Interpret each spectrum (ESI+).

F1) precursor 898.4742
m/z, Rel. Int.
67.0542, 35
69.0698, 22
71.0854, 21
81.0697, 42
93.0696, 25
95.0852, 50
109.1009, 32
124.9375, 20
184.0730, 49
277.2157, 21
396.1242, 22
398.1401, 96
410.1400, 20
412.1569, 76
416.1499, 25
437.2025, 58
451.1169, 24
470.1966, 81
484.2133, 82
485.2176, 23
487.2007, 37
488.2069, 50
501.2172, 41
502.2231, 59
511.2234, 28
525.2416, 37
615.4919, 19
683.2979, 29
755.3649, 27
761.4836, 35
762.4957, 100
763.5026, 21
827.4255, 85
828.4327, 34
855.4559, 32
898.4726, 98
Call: Low-mass fragments fit 109.1009 C8H13+, 95.0852 C7H11+, 93.0696 C7H9+, 81.0697 C6H9+, 71.0854 C5H11+, 69.0698 C5H9+, 67.0542 C5H7+. Elutes at 12.1 min.

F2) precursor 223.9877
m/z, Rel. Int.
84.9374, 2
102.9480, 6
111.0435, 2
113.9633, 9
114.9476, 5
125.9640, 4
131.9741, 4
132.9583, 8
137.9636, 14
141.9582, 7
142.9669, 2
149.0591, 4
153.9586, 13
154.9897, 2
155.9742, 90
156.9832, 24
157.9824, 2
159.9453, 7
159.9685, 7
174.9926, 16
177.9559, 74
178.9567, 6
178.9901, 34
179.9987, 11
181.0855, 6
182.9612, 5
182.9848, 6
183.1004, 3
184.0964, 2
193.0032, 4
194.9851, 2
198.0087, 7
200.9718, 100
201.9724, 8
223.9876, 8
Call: Likely inorganic or metal-containing ion. Estimated probability 0.80. Elutes at 12.1 min.

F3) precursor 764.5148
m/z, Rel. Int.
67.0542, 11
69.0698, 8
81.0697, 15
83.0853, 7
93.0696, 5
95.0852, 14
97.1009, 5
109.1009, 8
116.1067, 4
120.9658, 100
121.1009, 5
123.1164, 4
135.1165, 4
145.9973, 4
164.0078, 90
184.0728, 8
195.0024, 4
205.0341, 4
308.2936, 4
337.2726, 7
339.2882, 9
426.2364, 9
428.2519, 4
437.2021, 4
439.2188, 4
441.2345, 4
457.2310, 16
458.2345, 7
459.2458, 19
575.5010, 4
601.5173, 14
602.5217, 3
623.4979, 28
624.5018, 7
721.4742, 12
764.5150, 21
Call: Ion formula probably C41H76NNaO8P+. Estimated probability 0.78. Elutes at 12.1 min.
Assigned peaks: m/z 67.0542 C5H7+ | m/z 69.0698 C5H9+ | m/z 81.0697 C6H9+ | m/z 83.0853 C6H11+ | m/z 93.0696 C7H9+ | m/z 95.0852 C7H11+ | m/z 97.1009 C7H13+ | m/z 109.1009 C8H13+ | m/z 116.1067 C6H14NO+ | m/z 123.1164 C9H15+ | m/z 135.1165 C10H15+ | m/z 145.9973 C2H6NNaO3P+ | m/z 164.0078 C2H8NNaO4P+ | m/z 195.0024 C3H9NaO6P+ | m/z 337.2726 C21H37O3+ | m/z 339.2882 C21H39O3+ | m/z 426.2364 C20H38NNaO5P+ | m/z 457.2310 C21H39NaO7P+ | m/z 459.2458 C21H41NaO7P+ | m/z 601.5173 C39H69O4+ | m/z 623.4979 C39H68NaO4+ | m/z 721.4742 C39H71NaO8P+ (C2H5N lost) | m/z 764.5150 C41H76NNaO8P+ (precursor)

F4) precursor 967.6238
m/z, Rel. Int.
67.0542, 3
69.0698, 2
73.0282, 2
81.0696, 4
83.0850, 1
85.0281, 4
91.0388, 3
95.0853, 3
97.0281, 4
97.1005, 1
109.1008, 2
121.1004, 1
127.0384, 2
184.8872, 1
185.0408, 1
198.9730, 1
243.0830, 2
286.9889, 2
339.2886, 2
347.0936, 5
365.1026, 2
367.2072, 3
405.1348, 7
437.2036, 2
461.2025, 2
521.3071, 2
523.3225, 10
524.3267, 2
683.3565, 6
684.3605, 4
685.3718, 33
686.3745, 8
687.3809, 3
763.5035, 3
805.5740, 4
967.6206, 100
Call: Mass differences fit C6H10O5 to 805.5740. Low-mass fragments fit 127.0384 C6H7O3+, 109.1008 C8H13+, 97.0281 C5H5O2+, 95.0853 C7H11+, 91.0388 C3H7O3+, 85.0281 C4H5O2+, 81.0696 C6H9+, 73.0282 C3H5O2+, 69.0698 C5H9+, 67.0542 C5H7+. Elutes at 12.1 min.

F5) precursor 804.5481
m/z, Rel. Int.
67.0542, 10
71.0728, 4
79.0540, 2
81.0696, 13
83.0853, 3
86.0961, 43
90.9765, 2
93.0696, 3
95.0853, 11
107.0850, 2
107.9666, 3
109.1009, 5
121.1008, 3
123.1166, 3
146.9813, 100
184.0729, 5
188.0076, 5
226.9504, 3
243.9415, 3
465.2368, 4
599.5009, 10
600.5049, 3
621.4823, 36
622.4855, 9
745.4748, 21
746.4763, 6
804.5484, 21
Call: Tentatively the lipid PC 36:4 (C44H80NO8P, [M+Na]+). Estimated probability 0.60. Elutes at 12.1 min.
Assigned peaks: m/z 67.0542 C5H7+ | m/z 81.0696 C6H9+ | m/z 86.0961 C5H12N+ | m/z 95.0853 C7H11+ | m/z 109.1009 C8H13+ | m/z 146.9813 C2H5NaO4P+ | m/z 188.0076 C4H8NNaO4P+ | m/z 465.2368 C23H39NaO6P+ | m/z 745.4748 C41H71NaO8P+ (C3H9N lost) | m/z 804.5484 C44H80NNaO8P+ (precursor)

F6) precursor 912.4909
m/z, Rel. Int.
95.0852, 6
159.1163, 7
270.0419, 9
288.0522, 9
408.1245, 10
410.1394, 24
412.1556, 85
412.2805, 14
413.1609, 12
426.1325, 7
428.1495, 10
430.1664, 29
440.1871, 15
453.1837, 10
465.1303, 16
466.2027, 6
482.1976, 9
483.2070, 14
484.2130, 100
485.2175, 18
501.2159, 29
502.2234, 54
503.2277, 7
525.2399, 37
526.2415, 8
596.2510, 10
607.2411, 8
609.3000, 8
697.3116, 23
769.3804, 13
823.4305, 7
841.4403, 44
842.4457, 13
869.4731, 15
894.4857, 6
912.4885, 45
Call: Low-mass fragments fit 159.1163 C12H15+, 95.0852 C7H11+. Elutes at 12.1 min.

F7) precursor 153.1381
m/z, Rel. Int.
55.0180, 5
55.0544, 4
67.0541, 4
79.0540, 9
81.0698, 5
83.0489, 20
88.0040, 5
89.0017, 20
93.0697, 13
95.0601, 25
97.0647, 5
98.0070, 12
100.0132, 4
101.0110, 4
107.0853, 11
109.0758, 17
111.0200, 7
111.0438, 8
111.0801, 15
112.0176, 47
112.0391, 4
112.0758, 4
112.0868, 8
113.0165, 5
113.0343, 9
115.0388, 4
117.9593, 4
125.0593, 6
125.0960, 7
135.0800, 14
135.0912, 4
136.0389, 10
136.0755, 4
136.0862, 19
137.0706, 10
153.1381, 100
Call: Composition C9H17N2+; not identified further. Another ion of the same compound would help confirm this. Elutes at 12.1 min.

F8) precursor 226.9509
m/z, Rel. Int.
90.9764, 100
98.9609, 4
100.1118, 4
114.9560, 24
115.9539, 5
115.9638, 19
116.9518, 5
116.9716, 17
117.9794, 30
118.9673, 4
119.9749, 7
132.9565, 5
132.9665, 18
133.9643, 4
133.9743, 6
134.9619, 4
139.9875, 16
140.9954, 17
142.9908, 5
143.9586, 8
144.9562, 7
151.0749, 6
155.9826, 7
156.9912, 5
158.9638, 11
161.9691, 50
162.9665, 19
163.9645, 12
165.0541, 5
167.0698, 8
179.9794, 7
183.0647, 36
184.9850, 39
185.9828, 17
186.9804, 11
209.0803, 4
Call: Likely inorganic or metal-containing ion. Estimated probability 0.65. Elutes at 12.1 min.

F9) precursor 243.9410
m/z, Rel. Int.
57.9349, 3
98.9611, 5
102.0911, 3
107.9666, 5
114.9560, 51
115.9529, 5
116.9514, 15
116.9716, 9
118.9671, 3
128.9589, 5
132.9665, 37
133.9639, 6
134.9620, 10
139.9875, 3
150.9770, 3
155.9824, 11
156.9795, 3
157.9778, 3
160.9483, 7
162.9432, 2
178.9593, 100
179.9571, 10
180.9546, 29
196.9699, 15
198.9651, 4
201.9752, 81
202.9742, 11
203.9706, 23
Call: Likely inorganic or metal-containing ion. Estimated probability 0.80. Elutes at 12.1 min.

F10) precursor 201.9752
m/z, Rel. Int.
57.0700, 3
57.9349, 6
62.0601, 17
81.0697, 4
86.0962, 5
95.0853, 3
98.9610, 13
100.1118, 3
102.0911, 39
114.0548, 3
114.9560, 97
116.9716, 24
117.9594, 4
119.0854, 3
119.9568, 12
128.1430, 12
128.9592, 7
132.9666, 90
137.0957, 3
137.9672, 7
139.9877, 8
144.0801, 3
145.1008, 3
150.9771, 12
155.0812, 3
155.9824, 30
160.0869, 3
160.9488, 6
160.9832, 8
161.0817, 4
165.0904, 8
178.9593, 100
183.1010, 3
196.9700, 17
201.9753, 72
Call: Likely inorganic or metal-containing ion. Estimated probability 0.80. Elutes at 12.1 min.

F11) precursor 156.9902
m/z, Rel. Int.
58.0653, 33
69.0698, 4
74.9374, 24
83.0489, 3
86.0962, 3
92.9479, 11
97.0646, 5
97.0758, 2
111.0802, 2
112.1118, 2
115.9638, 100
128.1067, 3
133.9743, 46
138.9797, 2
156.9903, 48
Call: Likely inorganic or metal-containing ion. This scan alone may not settle the call. Estimated probability 0.78. Elutes at 12.1 min.

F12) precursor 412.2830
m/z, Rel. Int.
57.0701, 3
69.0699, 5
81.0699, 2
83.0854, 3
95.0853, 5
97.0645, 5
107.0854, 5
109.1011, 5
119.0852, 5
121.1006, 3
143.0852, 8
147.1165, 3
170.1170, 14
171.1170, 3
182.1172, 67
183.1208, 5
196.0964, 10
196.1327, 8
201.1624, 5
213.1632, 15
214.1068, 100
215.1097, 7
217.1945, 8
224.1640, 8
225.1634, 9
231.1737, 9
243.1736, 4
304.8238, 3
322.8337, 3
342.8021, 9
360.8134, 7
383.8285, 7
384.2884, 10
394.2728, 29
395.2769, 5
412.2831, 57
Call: Composition C26H38NO3+; not identified further. Likely class: Prenol lipids. Estimated probability 0.99. Elutes at 12.1 min.
Assigned peaks: m/z 69.0699 C5H9+ | m/z 95.0853 C7H11+ | m/z 97.0645 C6H9O+ | m/z 107.0854 C8H11+ | m/z 109.1011 C8H13+ | m/z 119.0852 C9H11+ | m/z 143.0852 C11H11+ | m/z 170.1170 C9H16NO2+ | m/z 182.1172 C10H16NO2+ | m/z 196.0964 C10H14NO3+ | m/z 196.1327 C11H18NO2+ | m/z 201.1624 C15H21+ | m/z 213.1632 C16H21+ | m/z 217.1945 C16H25+ | m/z 224.1640 C13H22NO2+ | m/z 225.1634 C17H21+ | m/z 231.1737 C16H23O+ | m/z 384.2884 C25H38NO2+ (CO lost) | m/z 394.2728 C26H36NO2+ (H2O lost) | m/z 412.2831 C26H38NO3+ (precursor)

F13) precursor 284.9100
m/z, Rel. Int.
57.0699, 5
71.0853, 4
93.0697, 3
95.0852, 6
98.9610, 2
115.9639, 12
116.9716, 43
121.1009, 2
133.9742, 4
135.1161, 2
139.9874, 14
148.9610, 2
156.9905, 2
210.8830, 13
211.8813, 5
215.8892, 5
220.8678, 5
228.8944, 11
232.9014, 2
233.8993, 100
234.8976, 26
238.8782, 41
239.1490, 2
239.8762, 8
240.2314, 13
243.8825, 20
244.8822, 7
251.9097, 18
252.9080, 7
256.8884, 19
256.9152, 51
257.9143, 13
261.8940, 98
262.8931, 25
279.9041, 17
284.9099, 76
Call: Likely inorganic or metal-containing ion. Estimated probability 0.80. Elutes at 12.1 min.

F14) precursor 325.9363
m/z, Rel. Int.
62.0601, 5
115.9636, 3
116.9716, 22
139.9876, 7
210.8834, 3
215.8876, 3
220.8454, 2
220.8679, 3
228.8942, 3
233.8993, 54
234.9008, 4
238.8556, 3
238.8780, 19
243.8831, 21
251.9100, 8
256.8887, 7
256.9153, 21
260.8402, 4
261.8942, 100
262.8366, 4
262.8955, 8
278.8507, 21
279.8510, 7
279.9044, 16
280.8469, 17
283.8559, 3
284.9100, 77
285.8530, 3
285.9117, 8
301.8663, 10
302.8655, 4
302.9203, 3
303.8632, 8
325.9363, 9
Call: Likely inorganic or metal-containing ion. Estimated probability 0.80. Elutes at 12.1 min.

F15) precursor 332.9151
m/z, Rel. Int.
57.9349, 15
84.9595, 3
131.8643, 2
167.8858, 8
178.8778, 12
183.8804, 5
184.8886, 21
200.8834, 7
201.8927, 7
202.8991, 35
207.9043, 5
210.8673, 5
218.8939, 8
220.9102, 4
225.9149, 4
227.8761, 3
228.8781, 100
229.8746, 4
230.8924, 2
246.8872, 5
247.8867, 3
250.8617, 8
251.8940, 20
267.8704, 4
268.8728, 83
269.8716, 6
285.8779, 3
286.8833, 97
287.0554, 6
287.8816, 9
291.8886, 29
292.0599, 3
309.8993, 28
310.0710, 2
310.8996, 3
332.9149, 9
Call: Likely inorganic or metal-containing ion. Estimated probability 0.80. Elutes at 12.1 min.

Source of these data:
Organism: Alternaria
MS platform: Q Exactive
Preparation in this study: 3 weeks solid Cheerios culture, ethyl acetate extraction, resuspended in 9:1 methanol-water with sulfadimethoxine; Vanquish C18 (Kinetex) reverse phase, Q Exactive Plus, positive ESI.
Extract: ethyl acetate
Method: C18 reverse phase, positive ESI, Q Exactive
Material: fungal culture extract
Time: 3 weeks
Dataset: Chemical and Genetic Fungal Diversity
